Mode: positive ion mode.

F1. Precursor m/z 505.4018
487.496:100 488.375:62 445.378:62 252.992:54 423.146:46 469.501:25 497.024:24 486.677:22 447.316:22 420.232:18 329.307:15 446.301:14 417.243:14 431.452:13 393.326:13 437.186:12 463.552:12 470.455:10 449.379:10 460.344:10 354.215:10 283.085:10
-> Ion formula probably C30H53N2O4+. A better scan would help confirm this. Some main peaks are unassigned, so the spectrum may be mixed. Observed at 1568 s.

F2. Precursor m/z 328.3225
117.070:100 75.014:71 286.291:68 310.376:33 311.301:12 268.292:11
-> Ion formula C20H42NO2+; adduct and structure open. A better scan would help confirm this. Some main peaks are unassigned, so the spectrum may be mixed. Observed at 1575 s.

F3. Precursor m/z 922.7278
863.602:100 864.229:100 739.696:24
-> Ion formula probably C52H102NNaO8P+. Another ion of the same compound would help confirm this. Some main peaks are unassigned, so the spectrum may be mixed. Observed at 1558 s.

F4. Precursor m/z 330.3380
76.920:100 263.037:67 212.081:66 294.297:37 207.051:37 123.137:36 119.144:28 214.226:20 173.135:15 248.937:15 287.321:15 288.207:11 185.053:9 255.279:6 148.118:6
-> Ion formula probably C20H44NO2+. Some main peaks are unassigned, so the spectrum may be mixed. Observed at 1571 s.

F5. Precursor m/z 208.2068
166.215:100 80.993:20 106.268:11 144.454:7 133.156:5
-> Ion formula C14H26N+; adduct and structure open. Some main peaks are unassigned, so the spectrum may be mixed. Observed at 1582 s.

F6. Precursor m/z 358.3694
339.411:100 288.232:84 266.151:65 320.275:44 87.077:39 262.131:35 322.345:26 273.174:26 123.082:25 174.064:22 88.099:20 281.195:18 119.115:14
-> Ion formula C22H48NO2+; adduct and structure open. A better scan would help confirm this. Observed at 1578 s.

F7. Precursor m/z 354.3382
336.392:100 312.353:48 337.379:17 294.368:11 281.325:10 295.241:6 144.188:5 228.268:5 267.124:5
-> Ion formula probably C22H44NO2+. A better scan would help confirm this. Some main peaks are unassigned, so the spectrum may be mixed. Observed at 1572 s.

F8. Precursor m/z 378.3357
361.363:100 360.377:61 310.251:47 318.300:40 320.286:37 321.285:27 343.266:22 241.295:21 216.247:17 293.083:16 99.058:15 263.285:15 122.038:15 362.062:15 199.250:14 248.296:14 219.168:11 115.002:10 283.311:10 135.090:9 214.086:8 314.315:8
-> Ion formula C22H45NNaO2+; adduct and structure open. Another ion of the same compound would help confirm this. Some main peaks are unassigned, so the spectrum may be mixed. Observed at 1577 s.

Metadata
Organism: Homo sapiens
MS platform: LTQ Orbitrap Velos
Study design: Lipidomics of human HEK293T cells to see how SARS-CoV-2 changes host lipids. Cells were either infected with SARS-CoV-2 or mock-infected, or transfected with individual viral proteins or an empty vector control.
Sample metadata: treatment: viral protein orf8 plasmid; time: 48 h; material: cells; strain: HEK293T
Title: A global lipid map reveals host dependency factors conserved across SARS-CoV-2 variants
